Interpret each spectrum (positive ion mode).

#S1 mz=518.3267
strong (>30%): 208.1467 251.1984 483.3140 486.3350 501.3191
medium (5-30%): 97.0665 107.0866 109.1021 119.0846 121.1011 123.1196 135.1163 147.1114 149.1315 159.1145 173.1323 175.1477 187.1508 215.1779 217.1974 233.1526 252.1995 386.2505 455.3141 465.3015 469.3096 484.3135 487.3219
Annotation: Ion formula probably C30H48NO4S+. It comes off at 387 s.
Fragment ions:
  483.3140 C30H45NO2S+•
  465.3015 C27H45O4S+ (C3H3N lost)
  386.2505 C24H36NOS+
  251.1984 C16H27O2+
  233.1526 C15H21O2+
  217.1974 C13H29S+
  215.1779 C16H23+
  187.1508 C11H23S+
  175.1477 C13H19+
  173.1323 C13H17+
  135.1163 C10H15+
  119.0846 C9H11+

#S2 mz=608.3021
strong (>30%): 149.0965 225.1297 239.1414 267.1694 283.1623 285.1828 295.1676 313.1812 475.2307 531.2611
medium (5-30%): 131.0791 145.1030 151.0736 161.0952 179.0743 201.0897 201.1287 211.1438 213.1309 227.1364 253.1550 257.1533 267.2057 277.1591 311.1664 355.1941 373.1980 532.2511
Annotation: Ion formula probably C31H46NO11+. It comes off at 388 s.

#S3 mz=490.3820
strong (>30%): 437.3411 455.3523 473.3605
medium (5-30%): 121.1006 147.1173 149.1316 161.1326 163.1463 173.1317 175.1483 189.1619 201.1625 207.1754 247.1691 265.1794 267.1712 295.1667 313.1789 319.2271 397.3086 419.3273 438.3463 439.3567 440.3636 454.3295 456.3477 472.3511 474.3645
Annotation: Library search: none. Formula: undetermined. Fragments with one fitting formula: 173.1317 C13H17+, 163.1463 C12H19+. It comes off at 389 s.

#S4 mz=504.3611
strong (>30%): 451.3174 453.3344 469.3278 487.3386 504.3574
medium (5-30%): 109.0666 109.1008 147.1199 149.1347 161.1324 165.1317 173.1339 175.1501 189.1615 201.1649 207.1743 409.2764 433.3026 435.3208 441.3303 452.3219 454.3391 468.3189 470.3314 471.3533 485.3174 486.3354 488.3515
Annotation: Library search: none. Formula: undetermined. Fragments with one fitting formula: 109.1008 C8H13+. It comes off at 389 s.

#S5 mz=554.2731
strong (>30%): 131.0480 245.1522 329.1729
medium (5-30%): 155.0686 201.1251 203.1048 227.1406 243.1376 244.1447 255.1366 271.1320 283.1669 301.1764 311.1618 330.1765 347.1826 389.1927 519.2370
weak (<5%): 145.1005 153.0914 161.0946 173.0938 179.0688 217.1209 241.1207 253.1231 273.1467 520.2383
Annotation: Ion formula probably C31H40NO8+. It comes off at 393 s.
Fragment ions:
  389.1927 C22H29O6+
  347.1826 C20H27O5+
  329.1729 C20H25O4+
  311.1618 C20H23O3+
  301.1764 C19H25O3+
  283.1669 C19H23O2+
  271.1320 C17H19O3+
  255.1366 C17H19O2+
  245.1522 C16H21O2+
  227.1406 C16H19O+
  203.1048 C13H15O2+
  201.1251 C14H17O+
  161.0946 C11H13O+
  155.0686 C8H11O3+
  145.1005 C11H13+
  131.0480 C9H7O+
Possible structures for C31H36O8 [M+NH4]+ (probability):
  0.13 CC(=O)OC12C(OC(=O)C=Cc3ccccc3)C(C)C3(O)C(C=C(CO)CC4(O)C(=O)C(C)=CC43)C1C2(C)C
  0.03 C=C1C(=O)C23C(OC(=O)C=Cc4ccccc4)C1CCC2C12COC3(O)C(O)C1C(C)(C)CCC2OC(C)=O
  0.84 none of these

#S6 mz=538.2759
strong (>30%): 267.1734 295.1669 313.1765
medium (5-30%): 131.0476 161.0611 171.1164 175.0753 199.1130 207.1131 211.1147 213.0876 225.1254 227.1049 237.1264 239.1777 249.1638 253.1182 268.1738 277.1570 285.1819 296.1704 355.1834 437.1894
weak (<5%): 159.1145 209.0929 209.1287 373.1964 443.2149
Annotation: C31H40NO7+; most likely C31H36O7 as [M+NH4]+. No structure assigned. It comes off at 395 s.
Fragment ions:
  313.1765 C20H25O3+
  295.1669 C20H23O2+
  285.1819 C19H25O2+
  277.1570 C20H21O+
  268.1738 C11H26NO6+
  267.1734 C19H23O+
  239.1777 C18H23+
  237.1264 C17H17O+
  227.1049 C15H15O2+
  225.1254 C16H17O+
  171.1164 C13H15+
  131.0476 C9H7O+

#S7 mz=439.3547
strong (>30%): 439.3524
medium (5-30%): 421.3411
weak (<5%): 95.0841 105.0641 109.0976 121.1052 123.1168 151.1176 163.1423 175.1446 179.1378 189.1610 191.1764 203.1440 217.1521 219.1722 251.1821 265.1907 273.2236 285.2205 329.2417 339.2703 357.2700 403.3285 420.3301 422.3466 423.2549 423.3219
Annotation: Ion formula probably C30H47O2+. It comes off at 395 s.

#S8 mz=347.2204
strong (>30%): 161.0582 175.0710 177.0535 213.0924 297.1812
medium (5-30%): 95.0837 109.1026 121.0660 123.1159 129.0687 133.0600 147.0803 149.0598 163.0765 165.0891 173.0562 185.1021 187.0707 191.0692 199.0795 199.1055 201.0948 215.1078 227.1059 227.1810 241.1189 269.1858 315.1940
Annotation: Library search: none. Formula: undetermined. Mass differences fit CH4O to 315.1940. Fragments with one fitting formula: 129.0687 C10H9+, 123.1159 C9H15+. It comes off at 397 s.

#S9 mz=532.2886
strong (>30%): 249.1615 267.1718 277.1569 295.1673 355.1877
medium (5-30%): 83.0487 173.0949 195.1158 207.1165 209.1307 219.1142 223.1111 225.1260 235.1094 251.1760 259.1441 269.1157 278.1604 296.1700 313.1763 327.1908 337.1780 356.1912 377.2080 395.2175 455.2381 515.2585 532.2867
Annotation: C29H42NO8+; most likely C29H38O8 as [M+NH4]+. No structure assigned. Class: Prenol lipids. It comes off at 397 s.
Fragment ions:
  532.2867 C29H42NO8+ (precursor)
  515.2585 C29H39O8+ (NH3 lost)
  455.2381 C27H35O6+ (C2H7NO2 lost)
  395.2175 C25H31O4+
  355.1877 C22H27O4+
  337.1780 C22H25O3+
  313.1763 C20H25O3+
  295.1673 C20H23O2+
  277.1569 C20H21O+
  269.1157 C17H17O3+
  267.1718 C19H23O+
  249.1615 C19H21+
  235.1094 C17H15O+
  225.1260 C16H17O+
  223.1111 C16H15O+
  209.1307 C16H17+
  195.1158 C15H15+
  173.0949 C12H13O+
  83.0487 C5H7O+

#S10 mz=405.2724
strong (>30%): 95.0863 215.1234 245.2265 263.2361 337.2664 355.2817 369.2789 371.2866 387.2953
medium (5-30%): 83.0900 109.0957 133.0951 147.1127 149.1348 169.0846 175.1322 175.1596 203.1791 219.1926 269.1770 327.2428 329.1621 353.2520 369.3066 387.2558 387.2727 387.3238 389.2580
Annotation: Ion formula probably C23H37N2O4+. It comes off at 398 s.

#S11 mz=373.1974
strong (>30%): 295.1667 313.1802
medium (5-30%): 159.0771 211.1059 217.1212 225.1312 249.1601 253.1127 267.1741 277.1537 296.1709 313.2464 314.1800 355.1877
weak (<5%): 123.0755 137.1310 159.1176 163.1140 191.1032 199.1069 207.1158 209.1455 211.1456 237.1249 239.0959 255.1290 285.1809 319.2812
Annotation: Ion formula probably C22H29O5+. A better scan would help confirm this. It comes off at 398 s.

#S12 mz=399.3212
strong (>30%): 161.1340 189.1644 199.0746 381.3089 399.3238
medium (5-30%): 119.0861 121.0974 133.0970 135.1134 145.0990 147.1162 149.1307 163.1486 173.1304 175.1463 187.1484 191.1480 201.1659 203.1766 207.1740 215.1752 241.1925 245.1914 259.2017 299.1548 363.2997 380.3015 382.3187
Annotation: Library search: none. Formula: undetermined. Mass differences fit H2O to 381.3089, 2 H2O to 363.2997. Fragments with one fitting formula: 147.1162 C11H15+. It comes off at 400 s.

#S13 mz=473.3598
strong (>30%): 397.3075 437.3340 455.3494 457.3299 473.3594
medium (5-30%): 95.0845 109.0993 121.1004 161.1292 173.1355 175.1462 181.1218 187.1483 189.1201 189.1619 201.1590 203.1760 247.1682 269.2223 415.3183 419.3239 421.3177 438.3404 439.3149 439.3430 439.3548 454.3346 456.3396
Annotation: Ion formula probably C30H49O4+. This ion alone may not settle the call. It comes off at 401 s.

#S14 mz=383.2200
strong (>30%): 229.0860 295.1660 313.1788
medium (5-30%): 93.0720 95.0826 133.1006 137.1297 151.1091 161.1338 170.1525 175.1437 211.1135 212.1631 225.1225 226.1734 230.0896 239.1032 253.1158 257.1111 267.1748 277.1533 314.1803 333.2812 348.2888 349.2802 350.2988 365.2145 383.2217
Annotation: Composition C24H31O4+; not identified further. It comes off at 401 s.

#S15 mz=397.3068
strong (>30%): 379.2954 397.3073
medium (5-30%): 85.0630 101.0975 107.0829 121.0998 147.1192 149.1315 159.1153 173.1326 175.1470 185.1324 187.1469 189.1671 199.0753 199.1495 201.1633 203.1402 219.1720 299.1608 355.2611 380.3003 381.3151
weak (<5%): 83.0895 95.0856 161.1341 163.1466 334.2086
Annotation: Ion formula probably C27H41O2+. May be an in-source fragment. It comes off at 402 s.

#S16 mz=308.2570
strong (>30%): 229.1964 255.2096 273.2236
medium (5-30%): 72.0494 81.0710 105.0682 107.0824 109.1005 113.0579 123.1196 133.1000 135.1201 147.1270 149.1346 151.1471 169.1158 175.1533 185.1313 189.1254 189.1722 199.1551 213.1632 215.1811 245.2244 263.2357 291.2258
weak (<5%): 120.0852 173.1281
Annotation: Composition C19H34NO2+; not identified further. A better scan would help confirm this. It comes off at 409 s.

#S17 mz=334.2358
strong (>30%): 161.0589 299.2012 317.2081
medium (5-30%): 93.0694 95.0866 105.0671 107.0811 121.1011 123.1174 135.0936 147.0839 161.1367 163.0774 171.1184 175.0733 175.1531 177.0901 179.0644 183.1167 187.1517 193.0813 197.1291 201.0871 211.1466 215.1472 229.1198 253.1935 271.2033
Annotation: C20H32NO3+; most likely C20H28O3 as [M+NH4]+. No structure assigned. It comes off at 416 s.

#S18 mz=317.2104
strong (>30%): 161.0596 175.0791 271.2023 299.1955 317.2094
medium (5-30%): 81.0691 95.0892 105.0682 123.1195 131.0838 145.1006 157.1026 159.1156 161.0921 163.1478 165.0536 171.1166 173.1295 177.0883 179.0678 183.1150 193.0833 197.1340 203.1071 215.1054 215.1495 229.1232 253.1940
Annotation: Likely calcium adduct ion: CaC17H34ONa+. It comes off at 417 s.

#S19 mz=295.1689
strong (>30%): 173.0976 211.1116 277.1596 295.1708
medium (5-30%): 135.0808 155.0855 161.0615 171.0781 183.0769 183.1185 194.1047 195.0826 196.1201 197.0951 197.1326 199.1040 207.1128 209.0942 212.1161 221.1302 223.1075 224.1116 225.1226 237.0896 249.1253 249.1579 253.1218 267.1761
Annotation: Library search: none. Formula: undetermined. Mass differences fit C3H6 to 253.1218. It comes off at 419 s.

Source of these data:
Organism or sample type: Euphorbia abdelkuri
Acquired on: maXis
Study design: Pooled ethyl acetate extracts of 43 Euphorbia species from a botanical garden greenhouse were profiled by LC-MS/MS to compare specialized metabolite diversity across species and subgeneric clades. The design is a species survey with one pooled extract per species.
Setting: botanical garden greenhouse
Method: LC-MS/MS reverse phase C18, ESI positive, qTOF maXis II
Extract: ethyl acetate then acetonitrile
Material: whole plant, pooled specimens
Project: Metabolomic profiles of 43 Euphorbia species
Keywords: Euphorbia, LC-MS
Accession: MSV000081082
